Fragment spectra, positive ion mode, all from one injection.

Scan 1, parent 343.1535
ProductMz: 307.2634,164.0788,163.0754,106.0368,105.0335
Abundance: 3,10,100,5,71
annotation: -,-,C10H11O2+,-,C7H5O+
Which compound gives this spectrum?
[M+H]+ of C20H22O5; best candidate, uncertain: Di(propylene glycol) dibenzoate, CC(COCC(C)OC(=O)c1ccccc1)OC(=O)c1ccccc1. Class: Benzene and substituted derivatives. Retention 4.8 min.
Possible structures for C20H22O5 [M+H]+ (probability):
Di(propylene glycol) dibenzoate, CC(COCC(C)OC(=O)c1ccccc1)OC(=O)c1ccccc1, p=61%
2-(2-benzoyloxypropoxy)propyl benzoate, CC(COC(=O)c1ccccc1)OCC(C)OC(=O)c1ccccc1, p=11%
3-(3-benzoyloxypropoxy)propyl benzoate, O=C(OCCCOCCCOC(=O)c1ccccc1)c1ccccc1, p=10%
2-(1-benzoyloxypropan-2-yloxy)propyl benzoate, CC(COC(=O)c1ccccc1)OC(C)COC(=O)c1ccccc1, p=9%
not listed, p=9%

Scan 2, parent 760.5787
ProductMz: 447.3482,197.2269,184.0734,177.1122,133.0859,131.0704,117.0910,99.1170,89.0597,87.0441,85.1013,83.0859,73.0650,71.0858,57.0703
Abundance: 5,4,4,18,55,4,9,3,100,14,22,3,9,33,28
annotation: -,-,-,C8H17O4+,-,C6H11O3+,C6H13O2+,-,C4H9O2+,C4H7O2+,C6H13+,-,C4H9O+,C5H11+,C4H9+
What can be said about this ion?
Tentatively CCCCCCCCCCCCCCOCCOCCOCCOCCOCCOCCOCCOCCOCCOCCOCCOCCO or a related isomer (C38H78O13, [M+NH4]+). Retention 4.8 min.
Possible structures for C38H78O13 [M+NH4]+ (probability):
CCCCCCCCCCCCCCOCCOCCOCCOCCOCCOCCOCCOCCOCCOCCOCCOCCO, p=53%
not listed, p=47%

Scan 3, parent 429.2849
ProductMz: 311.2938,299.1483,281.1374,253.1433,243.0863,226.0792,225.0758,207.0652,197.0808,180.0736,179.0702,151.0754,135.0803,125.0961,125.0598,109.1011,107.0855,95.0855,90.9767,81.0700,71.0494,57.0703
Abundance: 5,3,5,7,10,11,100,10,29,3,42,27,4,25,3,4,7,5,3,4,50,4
annotation: C20H39O2+,-,-,C14H21O4+,C11H15O6+,-,C11H13O5+,C11H11O4+,C10H13O4+,-,C10H11O3+,C9H11O2+,-,-,-,-,C8H11+,C7H11+,-,C6H9+,C4H7O+,C4H9+
What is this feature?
C23H41O7+; most likely C23H40O7 as [M+H]+. No structure assigned. Retention 4.9 min.

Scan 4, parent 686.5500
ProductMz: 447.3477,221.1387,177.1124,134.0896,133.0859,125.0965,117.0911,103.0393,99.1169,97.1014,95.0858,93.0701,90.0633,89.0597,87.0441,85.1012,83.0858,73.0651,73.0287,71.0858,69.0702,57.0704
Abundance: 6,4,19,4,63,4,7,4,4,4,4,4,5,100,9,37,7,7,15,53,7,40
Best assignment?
Fragments with one fitting formula: 89.0597 C4H9O2+, 87.0441 C4H7O2+, 85.1012 C6H13+, 83.0858 C6H11+, 73.0651 C4H9O+, 73.0287 C3H5O2+, 71.0858 C5H11+, 69.0702 C5H9+, 57.0704 C4H9+. Commonly read as 89.0597 (polyethylene glycol unit), though other structures fit. Retention 4.9 min.

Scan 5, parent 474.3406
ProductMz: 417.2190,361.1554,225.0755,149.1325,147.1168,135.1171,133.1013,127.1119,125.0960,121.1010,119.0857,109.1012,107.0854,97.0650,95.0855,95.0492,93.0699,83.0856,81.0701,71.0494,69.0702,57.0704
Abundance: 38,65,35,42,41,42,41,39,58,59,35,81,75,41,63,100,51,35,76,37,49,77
annotation: -,-,-,C11H17+,C11H15+,C10H15+,-,C8H15O+,-,-,C9H11+,C8H13+,C8H11+,C6H9O+,C7H11+,C6H7O+,C7H9+,C6H11+,C6H9+,C4H7O+,C5H9+,C4H9+
What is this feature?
Best ion formula, uncertain: C29H48NO2S+. Retention 4.9 min.

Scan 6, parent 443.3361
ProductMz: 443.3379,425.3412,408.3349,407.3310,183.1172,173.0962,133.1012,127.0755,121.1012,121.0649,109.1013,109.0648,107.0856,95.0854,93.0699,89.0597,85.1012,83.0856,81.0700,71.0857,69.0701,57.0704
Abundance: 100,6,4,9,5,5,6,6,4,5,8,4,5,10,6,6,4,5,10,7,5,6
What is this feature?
Fragments with one fitting formula: 109.1013 C8H13+, 107.0856 C8H11+, 95.0854 C7H11+, 93.0699 C7H9+, 89.0597 C4H9O2+, 85.1012 C6H13+, 83.0856 C6H11+, 81.0700 C6H9+, 71.0857 C5H11+, 69.0701 C5H9+, 57.0704 C4H9+. Commonly read as 89.0597 (polyethylene glycol unit), though other structures fit. Retention 4.9 min.

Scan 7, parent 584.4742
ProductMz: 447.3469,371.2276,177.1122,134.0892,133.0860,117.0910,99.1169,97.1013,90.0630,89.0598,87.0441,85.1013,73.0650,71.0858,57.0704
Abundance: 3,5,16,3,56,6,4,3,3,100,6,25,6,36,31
annotation: -,C16H35O9+,C8H17O4+,-,-,C6H13O2+,-,-,-,C4H9O2+,C4H7O2+,C6H13+,C4H9O+,C5H11+,C4H9+
Best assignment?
Tentatively CCCCCCCCCCCCCCOCCOCCOCCOCCOCCOCCOCCOCCO or a related isomer (C30H62O9, [M+NH4]+). Class: Organooxygen compounds. Retention 4.9 min.
Possible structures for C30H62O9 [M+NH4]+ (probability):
CCCCCCCCCCCCCCOCCOCCOCCOCCOCCOCCOCCOCCO, p=51%
not listed, p=49%

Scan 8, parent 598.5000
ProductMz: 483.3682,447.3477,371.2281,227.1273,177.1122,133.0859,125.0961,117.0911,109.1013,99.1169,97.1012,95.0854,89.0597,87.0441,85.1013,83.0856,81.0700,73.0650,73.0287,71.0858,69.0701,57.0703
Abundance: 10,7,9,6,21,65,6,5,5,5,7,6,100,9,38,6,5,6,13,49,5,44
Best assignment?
Fragments with one fitting formula: 99.1169 C7H15+, 97.1012 C7H13+, 95.0854 C7H11+, 89.0597 C4H9O2+, 87.0441 C4H7O2+, 85.1013 C6H13+, 83.0856 C6H11+, 73.0287 C3H5O2+, 71.0858 C5H11+, 69.0701 C5H9+, 57.0703 C4H9+. Commonly read as 89.0597 (polyethylene glycol unit), though other structures fit. Retention 4.9 min.

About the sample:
Sample origin: Homo sapiens
Instrument: Q Exactive
Material: oral cavity swab
Method: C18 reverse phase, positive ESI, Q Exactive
Time: day 4
Extract: ethanol-water (9:1)
Accession: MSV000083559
